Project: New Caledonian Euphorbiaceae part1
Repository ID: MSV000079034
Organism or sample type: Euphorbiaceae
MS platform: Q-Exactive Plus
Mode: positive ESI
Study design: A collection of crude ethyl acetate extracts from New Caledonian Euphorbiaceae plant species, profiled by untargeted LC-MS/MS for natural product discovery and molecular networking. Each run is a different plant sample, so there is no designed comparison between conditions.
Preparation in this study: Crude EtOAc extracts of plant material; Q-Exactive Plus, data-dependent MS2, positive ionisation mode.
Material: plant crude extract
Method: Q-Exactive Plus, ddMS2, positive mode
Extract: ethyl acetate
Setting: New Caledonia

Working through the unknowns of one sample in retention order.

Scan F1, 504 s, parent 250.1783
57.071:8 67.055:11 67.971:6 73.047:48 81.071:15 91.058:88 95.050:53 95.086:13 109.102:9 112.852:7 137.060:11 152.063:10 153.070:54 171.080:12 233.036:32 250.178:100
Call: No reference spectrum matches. No formula scored well. Low-mass fragments fit 109.102 C8H13+, 95.086 C7H11+, 81.071 C6H9+.

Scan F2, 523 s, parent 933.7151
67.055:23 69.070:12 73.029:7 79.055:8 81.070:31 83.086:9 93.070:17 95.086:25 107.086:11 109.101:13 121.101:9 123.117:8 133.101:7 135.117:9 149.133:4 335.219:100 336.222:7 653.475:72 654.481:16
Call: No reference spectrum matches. No formula scored well. Low-mass fragments fit 135.117 C10H15+, 133.101 C10H13+, 123.117 C9H15+, 121.101 C9H13+, 109.101 C8H13+, 107.086 C8H11+, 95.086 C7H11+, 93.070 C7H9+, 83.086 C6H11+, 81.070 C6H9+, 79.055 C6H7+, 73.029 C3H5O2+, 69.070 C5H9+.

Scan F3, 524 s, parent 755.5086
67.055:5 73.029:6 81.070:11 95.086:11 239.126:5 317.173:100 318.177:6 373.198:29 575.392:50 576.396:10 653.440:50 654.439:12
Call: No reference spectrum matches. No formula scored well. Low-mass fragments fit 95.086 C7H11+, 81.070 C6H9+.

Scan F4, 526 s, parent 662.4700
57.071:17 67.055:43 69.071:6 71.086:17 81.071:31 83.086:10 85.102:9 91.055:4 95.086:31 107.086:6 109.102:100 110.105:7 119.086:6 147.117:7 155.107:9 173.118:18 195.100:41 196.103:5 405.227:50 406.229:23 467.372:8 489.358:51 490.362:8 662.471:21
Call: Ion C37H66NaO8+, likely [M+Na]+ of C37H66O8; structure open. What was isolated is the M+1 isotope of that ion. Estimated probability 0.79.

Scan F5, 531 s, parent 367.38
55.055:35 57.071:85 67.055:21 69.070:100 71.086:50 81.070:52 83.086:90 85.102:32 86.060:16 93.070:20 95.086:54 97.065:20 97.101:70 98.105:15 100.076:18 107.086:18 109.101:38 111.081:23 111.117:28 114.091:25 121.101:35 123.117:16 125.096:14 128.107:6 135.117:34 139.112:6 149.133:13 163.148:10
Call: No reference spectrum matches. No formula scored well. Low-mass fragments fit 163.148 C12H19+, 149.133 C11H17+, 139.112 C9H15O+, 135.117 C10H15+, 128.107 C7H14NO+, 125.096 C8H13O+, 123.117 C9H15+, 121.101 C9H13+, 114.091 C6H12NO+, 111.117 C8H15+, 111.081 C7H11O+, 109.101 C8H13+, 107.086 C8H11+, 100.076 C5H10NO+, 97.101 C7H13+, 97.065 C6H9O+, 95.086 C7H11+, 93.070 C7H9+, 86.060 C4H8NO+, 85.102 C6H13+, 83.086 C6H11+, 81.070 C6H9+, 71.086 C5H11+, 69.070 C5H9+, 67.055 C5H7+.

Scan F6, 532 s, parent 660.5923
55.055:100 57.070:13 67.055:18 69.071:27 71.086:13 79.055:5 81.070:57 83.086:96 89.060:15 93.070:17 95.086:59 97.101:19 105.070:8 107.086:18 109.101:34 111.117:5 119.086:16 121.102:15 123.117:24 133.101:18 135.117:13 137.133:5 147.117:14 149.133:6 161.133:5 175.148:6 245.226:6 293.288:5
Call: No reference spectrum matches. No formula scored well. Low-mass fragments fit 161.133 C12H17+, 149.133 C11H17+, 147.117 C11H15+, 137.133 C10H17+, 135.117 C10H15+, 133.101 C10H13+, 123.117 C9H15+, 121.102 C9H13+, 119.086 C9H11+, 111.117 C8H15+, 109.101 C8H13+, 107.086 C8H11+, 105.070 C8H9+, 97.101 C7H13+, 95.086 C7H11+, 93.070 C7H9+, 89.060 C4H9O2+, 83.086 C6H11+, 81.070 C6H9+, 79.055 C6H7+, 71.086 C5H11+, 69.071 C5H9+, 67.055 C5H7+, 57.070 C4H9+.

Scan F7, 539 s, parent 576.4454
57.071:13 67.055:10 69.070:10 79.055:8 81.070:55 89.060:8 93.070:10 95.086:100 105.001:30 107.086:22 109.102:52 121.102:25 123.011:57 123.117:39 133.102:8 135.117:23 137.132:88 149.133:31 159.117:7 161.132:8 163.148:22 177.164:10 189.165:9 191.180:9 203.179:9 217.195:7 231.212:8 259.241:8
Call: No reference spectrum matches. No formula scored well. Low-mass fragments fit 163.148 C12H19+, 161.132 C12H17+, 159.117 C12H15+, 149.133 C11H17+, 137.132 C10H17+, 135.117 C10H15+, 133.102 C10H13+, 123.117 C9H15+, 121.102 C9H13+, 109.102 C8H13+, 107.086 C8H11+, 95.086 C7H11+, 93.070 C7H9+, 89.060 C4H9O2+, 81.070 C6H9+, 79.055 C6H7+, 69.070 C5H9+, 67.055 C5H7+.

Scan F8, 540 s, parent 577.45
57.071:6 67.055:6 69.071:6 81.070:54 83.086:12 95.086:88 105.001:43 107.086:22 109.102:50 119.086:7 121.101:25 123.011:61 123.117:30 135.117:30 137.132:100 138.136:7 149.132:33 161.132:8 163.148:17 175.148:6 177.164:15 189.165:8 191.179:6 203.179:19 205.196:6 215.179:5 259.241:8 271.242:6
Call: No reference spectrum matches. No formula scored well. Low-mass fragments fit 163.148 C12H19+, 161.132 C12H17+, 149.132 C11H17+, 137.132 C10H17+, 135.117 C10H15+, 123.117 C9H15+, 121.101 C9H13+, 119.086 C9H11+, 109.102 C8H13+, 107.086 C8H11+, 95.086 C7H11+, 83.086 C6H11+, 81.070 C6H9+, 67.055 C5H7+, 57.071 C4H9+.

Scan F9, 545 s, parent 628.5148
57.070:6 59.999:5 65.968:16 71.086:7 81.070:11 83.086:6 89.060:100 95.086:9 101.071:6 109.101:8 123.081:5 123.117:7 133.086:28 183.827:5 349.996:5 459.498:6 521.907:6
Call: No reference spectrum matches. No formula scored well. Low-mass fragments fit 133.086 C6H13O3+, 123.117 C9H15+, 123.081 C8H11O+, 109.101 C8H13+, 101.071 C4H9N2O+, 95.086 C7H11+, 89.060 C4H9O2+, 83.086 C6H11+, 81.070 C6H9+, 71.086 C5H11+, 57.070 C4H9+. Often a marker: 133.086 (polyethylene glycol unit), 89.060 (polyethylene glycol unit); isomers are possible.

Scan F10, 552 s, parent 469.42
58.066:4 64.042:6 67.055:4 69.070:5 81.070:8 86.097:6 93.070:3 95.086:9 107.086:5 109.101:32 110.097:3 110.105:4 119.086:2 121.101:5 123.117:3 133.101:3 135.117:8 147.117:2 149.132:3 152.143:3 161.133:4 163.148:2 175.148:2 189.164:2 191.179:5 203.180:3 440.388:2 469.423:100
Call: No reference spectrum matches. No formula scored well. Low-mass fragments fit 163.148 C12H19+, 161.133 C12H17+, 152.143 C10H18N+, 149.132 C11H17+, 147.117 C11H15+, 135.117 C10H15+, 133.101 C10H13+, 123.117 C9H15+, 121.101 C9H13+, 119.086 C9H11+, 110.097 C7H12N+, 109.101 C8H13+, 107.086 C8H11+, 95.086 C7H11+, 93.070 C7H9+, 86.097 C5H12N+, 81.070 C6H9+, 69.070 C5H9+, 67.055 C5H7+, 58.066 C3H8N+. Often a marker: 86.097 (leucine or isoleucine immonium); isomers are possible.

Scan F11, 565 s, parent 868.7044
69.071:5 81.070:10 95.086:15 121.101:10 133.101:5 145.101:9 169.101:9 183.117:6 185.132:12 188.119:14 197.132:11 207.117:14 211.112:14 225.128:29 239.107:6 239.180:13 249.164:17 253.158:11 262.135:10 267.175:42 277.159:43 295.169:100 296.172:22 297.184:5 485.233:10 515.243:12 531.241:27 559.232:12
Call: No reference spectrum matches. No formula scored well. Low-mass fragments fit 145.101 C11H13+, 133.101 C10H13+, 121.101 C9H13+, 95.086 C7H11+, 81.070 C6H9+.

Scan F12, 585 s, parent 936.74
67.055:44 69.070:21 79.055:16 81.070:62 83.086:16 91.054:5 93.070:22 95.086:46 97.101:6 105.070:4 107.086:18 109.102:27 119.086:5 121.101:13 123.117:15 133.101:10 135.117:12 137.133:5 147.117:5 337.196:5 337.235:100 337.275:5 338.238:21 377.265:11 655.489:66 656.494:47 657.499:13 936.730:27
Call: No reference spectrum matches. No formula scored well. Low-mass fragments fit 147.117 C11H15+, 137.133 C10H17+, 135.117 C10H15+, 133.101 C10H13+, 123.117 C9H15+, 121.101 C9H13+, 109.102 C8H13+, 107.086 C8H11+, 97.101 C7H13+, 95.086 C7H11+, 93.070 C7H9+, 91.054 C7H7+, 83.086 C6H11+, 81.070 C6H9+, 79.055 C6H7+, 69.070 C5H9+, 67.055 C5H7+.

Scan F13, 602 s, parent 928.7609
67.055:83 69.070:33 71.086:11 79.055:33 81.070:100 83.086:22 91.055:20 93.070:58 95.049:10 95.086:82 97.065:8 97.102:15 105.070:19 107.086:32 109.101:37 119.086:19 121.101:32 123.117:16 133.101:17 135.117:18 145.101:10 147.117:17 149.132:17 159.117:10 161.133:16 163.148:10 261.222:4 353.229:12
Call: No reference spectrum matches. No formula scored well. Low-mass fragments fit 163.148 C12H19+, 161.133 C12H17+, 159.117 C12H15+, 149.132 C11H17+, 147.117 C11H15+, 135.117 C10H15+, 133.101 C10H13+, 123.117 C9H15+, 121.101 C9H13+, 119.086 C9H11+, 109.101 C8H13+, 107.086 C8H11+, 105.070 C8H9+, 97.102 C7H13+, 97.065 C6H9O+, 95.086 C7H11+, 95.049 C6H7O+, 93.070 C7H9+, 91.055 C7H7+, 83.086 C6H11+, 81.070 C6H9+, 79.055 C6H7+, 71.086 C5H11+, 69.070 C5H9+, 67.055 C5H7+. Often a marker: 91.055 (benzyl or tropylium); isomers are possible.

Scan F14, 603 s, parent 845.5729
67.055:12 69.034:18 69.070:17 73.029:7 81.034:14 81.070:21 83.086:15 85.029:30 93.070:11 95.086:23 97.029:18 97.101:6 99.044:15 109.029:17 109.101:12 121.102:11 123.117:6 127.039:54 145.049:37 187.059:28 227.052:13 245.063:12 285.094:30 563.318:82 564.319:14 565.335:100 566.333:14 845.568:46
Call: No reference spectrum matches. No formula scored well. Low-mass fragments fit 127.039 C6H7O3+, 123.117 C9H15+, 121.102 C9H13+, 109.101 C8H13+, 109.029 C6H5O2+, 99.044 C5H7O2+, 97.101 C7H13+, 97.029 C5H5O2+, 95.086 C7H11+, 93.070 C7H9+, 85.029 C4H5O2+, 83.086 C6H11+, 81.070 C6H9+, 81.034 C5H5O+, 73.029 C3H5O2+, 69.070 C5H9+, 69.034 C4H5O+, 67.055 C5H7+.

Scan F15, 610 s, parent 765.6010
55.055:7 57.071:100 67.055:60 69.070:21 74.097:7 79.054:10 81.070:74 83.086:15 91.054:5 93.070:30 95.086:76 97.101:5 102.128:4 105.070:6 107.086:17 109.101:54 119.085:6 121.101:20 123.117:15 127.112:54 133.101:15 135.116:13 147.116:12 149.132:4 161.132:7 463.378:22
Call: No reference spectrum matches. No formula scored well. Low-mass fragments fit 133.101 C10H13+, 127.112 C8H15O+, 123.117 C9H15+, 121.101 C9H13+, 119.085 C9H11+, 109.101 C8H13+, 107.086 C8H11+, 105.070 C8H9+, 97.101 C7H13+, 95.086 C7H11+, 93.070 C7H9+, 83.086 C6H11+, 81.070 C6H9+, 79.054 C6H7+, 74.097 C4H12N+, 69.070 C5H9+, 67.055 C5H7+, 55.055 C4H7+.

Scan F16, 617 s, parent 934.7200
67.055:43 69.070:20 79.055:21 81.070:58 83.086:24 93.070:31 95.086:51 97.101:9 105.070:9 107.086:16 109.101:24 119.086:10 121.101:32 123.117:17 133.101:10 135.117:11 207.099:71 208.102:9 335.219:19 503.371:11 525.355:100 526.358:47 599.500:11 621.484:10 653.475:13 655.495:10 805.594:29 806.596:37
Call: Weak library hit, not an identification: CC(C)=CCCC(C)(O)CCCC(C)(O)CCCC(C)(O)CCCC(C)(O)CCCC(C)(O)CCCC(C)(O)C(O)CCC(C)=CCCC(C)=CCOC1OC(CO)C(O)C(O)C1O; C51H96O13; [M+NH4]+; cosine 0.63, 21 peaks. No formula scored well. Low-mass fragments fit 135.117 C10H15+, 133.101 C10H13+, 123.117 C9H15+, 121.101 C9H13+, 119.086 C9H11+, 109.101 C8H13+, 107.086 C8H11+, 105.070 C8H9+, 97.101 C7H13+, 95.086 C7H11+, 93.070 C7H9+, 83.086 C6H11+, 81.070 C6H9+, 79.055 C6H7+, 69.070 C5H9+, 67.055 C5H7+.

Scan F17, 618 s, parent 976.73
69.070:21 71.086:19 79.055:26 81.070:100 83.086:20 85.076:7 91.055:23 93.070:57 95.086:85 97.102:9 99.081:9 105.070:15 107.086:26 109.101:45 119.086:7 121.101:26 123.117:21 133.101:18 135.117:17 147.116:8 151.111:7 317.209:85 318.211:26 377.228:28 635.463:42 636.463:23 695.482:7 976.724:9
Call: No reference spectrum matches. No formula scored well. Low-mass fragments fit 135.117 C10H15+, 133.101 C10H13+, 123.117 C9H15+, 121.101 C9H13+, 119.086 C9H11+, 109.101 C8H13+, 107.086 C8H11+, 105.070 C8H9+, 99.081 C6H11O+, 97.102 C7H13+, 95.086 C7H11+, 93.070 C7H9+, 91.055 C7H7+, 85.076 C4H9N2+, 83.086 C6H11+, 81.070 C6H9+, 79.055 C6H7+, 71.086 C5H11+, 69.070 C5H9+. Often a marker: 91.055 (benzyl or tropylium); isomers are possible.

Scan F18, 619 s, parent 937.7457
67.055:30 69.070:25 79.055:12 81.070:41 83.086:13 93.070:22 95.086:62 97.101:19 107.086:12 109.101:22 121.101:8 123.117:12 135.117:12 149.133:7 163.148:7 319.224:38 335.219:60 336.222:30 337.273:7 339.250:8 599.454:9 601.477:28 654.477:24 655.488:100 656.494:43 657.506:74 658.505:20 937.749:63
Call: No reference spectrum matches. No formula scored well. Low-mass fragments fit 163.148 C12H19+, 149.133 C11H17+, 135.117 C10H15+, 123.117 C9H15+, 121.101 C9H13+, 109.101 C8H13+, 107.086 C8H11+, 97.101 C7H13+, 95.086 C7H11+, 93.070 C7H9+, 83.086 C6H11+, 81.070 C6H9+, 79.055 C6H7+, 69.070 C5H9+, 67.055 C5H7+.

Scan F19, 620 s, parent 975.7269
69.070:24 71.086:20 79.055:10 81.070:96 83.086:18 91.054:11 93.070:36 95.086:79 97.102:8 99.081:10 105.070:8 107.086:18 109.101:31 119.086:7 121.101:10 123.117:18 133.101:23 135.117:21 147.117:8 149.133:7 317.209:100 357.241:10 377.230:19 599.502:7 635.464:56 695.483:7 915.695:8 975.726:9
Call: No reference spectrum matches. No formula scored well. Low-mass fragments fit 149.133 C11H17+, 147.117 C11H15+, 135.117 C10H15+, 133.101 C10H13+, 123.117 C9H15+, 121.101 C9H13+, 119.086 C9H11+, 109.101 C8H13+, 107.086 C8H11+, 105.070 C8H9+, 99.081 C6H11O+, 97.102 C7H13+, 95.086 C7H11+, 93.070 C7H9+, 91.054 C7H7+, 83.086 C6H11+, 81.070 C6H9+, 79.055 C6H7+, 71.086 C5H11+, 69.070 C5H9+.
